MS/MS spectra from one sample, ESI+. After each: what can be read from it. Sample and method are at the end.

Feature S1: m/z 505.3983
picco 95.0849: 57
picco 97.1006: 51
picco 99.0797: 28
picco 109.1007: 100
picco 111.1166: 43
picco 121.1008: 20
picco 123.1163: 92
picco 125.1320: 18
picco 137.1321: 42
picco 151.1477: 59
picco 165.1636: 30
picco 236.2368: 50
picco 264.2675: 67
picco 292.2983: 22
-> Ranked ion formulas (unconfirmed): C30H53N2O4+ (score 0.78, explains 94%). If right, neutral C30H52N2O4, [M+H]+. If C30H53N2O4+: main product ions: 292.2983 C20H38N+, 264.2675 C18H34N+, 236.2368 C16H30N+, 165.1636 C12H21+, 151.1477 C11H19+, 137.1321 C10H17+, 125.1320 C9H17+, 123.1163 C9H15+, 121.1008 C9H13+, 111.1166 C8H15+, 109.1007 C8H13+, 99.0797 C6H11O+, 97.1006 C7H13+, 95.0849 C7H11+. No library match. It comes off at 66.4 min.

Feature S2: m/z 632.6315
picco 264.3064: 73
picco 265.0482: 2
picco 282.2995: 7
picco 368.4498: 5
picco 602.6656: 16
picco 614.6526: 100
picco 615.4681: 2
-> Composition C42H82NO2+; not identified further. A better scan would help confirm this. Some main peaks are unassigned, so the spectrum may be mixed. It comes off at 66.5 min.

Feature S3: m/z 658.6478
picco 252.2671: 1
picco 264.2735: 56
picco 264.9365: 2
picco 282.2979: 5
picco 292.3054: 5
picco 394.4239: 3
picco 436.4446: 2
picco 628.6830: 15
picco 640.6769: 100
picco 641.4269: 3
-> Composition C44H84NO2+; not identified further. A better scan would help confirm this. Some main peaks are unassigned, so the spectrum may be mixed. It comes off at 66.5 min.

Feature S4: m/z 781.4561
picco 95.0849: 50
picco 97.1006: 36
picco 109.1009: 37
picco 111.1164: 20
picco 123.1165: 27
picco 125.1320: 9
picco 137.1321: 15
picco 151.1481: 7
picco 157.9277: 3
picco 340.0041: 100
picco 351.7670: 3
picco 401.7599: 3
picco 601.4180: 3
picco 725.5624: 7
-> By mass alone: 151.1481 C11H19+, 137.1321 C10H17+, 125.1320 C9H17+, 123.1165 C9H15+, 111.1164 C8H15+, 109.1009 C8H13+, 97.1006 C7H13+, 95.0849 C7H11+. No confident formula. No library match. It comes off at 66.6 min.

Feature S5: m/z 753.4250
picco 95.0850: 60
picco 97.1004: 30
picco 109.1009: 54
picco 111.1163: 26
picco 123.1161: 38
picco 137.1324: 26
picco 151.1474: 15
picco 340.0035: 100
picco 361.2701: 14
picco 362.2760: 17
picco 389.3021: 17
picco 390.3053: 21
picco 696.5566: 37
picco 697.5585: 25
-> By mass alone: 151.1474 C11H19+, 137.1324 C10H17+, 123.1161 C9H15+, 111.1163 C8H15+, 109.1009 C8H13+, 97.1004 C7H13+, 95.0850 C7H11+. No confident formula. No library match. It comes off at 67.0 min.

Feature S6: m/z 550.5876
picco 242.2475: 1
picco 256.2629: 1
picco 270.2784: 1
picco 284.2943: 44 (C18H38NO+)
picco 294.3147: 1
picco 296.3304: 1
picco 298.3100: 1
picco 300.3256: 2 (C19H42NO+)
picco 312.3252: 2
picco 326.3418: 1
picco 532.5829: 1
picco 550.5890: 100 (C37H76NO+ (precursor))
-> Ion formula probably C37H76NO+. A better scan would help confirm this. It comes off at 67.1 min.

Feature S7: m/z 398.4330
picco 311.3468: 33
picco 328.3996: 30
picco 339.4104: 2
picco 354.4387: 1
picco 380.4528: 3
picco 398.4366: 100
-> Composition C26H56NO+; not identified further. A better scan would help confirm this. It comes off at 67.1 min.

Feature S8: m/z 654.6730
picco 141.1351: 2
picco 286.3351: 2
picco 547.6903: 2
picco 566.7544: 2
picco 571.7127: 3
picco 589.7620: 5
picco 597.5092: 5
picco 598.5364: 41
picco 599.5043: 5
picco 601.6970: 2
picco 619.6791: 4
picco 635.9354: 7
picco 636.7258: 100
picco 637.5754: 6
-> Reads as inorganic or metal-containing ion. It comes off at 67.3 min.

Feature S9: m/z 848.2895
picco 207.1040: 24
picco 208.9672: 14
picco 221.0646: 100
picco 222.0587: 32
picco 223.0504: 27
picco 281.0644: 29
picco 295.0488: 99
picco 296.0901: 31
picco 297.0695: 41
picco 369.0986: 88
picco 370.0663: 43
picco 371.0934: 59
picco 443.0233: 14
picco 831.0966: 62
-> Reads as siloxane background ion. A better scan would help confirm this. It comes off at 67.4 min.

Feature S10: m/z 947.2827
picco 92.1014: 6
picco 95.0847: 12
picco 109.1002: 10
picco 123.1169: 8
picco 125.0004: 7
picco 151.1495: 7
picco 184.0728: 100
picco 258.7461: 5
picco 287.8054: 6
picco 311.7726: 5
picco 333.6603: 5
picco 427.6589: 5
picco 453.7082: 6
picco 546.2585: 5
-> By mass alone: 123.1169 C9H15+, 109.1002 C8H13+, 95.0847 C7H11+. No confident formula. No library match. It comes off at 67.4 min.

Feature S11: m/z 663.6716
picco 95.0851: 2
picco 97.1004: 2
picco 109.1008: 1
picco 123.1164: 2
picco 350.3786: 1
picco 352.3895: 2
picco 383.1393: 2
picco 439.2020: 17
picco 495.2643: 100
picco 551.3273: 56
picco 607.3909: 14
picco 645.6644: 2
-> Ion formula probably C43H87N2O2+. This ion alone may not settle the call. Some main peaks are unassigned, so the spectrum may be mixed. It comes off at 67.5 min.

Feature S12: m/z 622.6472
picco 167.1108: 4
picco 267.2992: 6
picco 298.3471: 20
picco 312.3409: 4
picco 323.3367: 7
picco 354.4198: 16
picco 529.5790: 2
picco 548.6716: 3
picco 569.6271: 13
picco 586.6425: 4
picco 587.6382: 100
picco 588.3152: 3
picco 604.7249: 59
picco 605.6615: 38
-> Composition C41H84NO2+; not identified further. A better scan would help confirm this. It comes off at 67.5 min.

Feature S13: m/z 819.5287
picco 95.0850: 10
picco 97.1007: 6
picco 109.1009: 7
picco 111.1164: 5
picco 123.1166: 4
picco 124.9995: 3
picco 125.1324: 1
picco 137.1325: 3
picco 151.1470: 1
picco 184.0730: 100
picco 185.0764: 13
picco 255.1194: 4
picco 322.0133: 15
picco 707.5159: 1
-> By mass alone: 109.1009 C8H13+, 97.1007 C7H13+, 95.0850 C7H11+. No confident formula. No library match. It comes off at 67.5 min.

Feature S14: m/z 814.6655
picco 184.0555: 22
picco 339.3115: 14
picco 364.2882: 22
picco 392.2974: 43
picco 420.3638: 12
picco 423.4576: 15
picco 451.4222: 12
picco 474.4249: 12
picco 476.4433: 100 (C31H58NO2+)
picco 502.4347: 80 (C29H61NO3P+)
picco 629.6162: 28
picco 673.7353: 8
picco 796.0011: 13
picco 796.8185: 46
-> Composition C47H93NO7P+; not identified further. Likely class: Glycerophospholipids. A better scan would help confirm this. It comes off at 67.6 min.

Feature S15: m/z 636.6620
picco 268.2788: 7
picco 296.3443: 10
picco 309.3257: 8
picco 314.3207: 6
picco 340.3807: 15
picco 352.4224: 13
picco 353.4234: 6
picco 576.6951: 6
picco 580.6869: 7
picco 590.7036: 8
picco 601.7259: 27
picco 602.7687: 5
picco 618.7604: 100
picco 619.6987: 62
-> Composition C42H86NO2+; not identified further. A better scan would help confirm this. It comes off at 67.6 min.

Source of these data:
Sample origin: Homo sapiens
Mass spectrometer: LTQ Orbitrap Velos
Study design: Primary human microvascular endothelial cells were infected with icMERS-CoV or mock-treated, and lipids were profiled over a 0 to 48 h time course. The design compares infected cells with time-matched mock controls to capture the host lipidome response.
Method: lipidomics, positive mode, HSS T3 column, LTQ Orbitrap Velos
Extract: MPLEx chloroform phase (lipids)
Treatment: icMERS-CoV infection
Time: 24 h
Material: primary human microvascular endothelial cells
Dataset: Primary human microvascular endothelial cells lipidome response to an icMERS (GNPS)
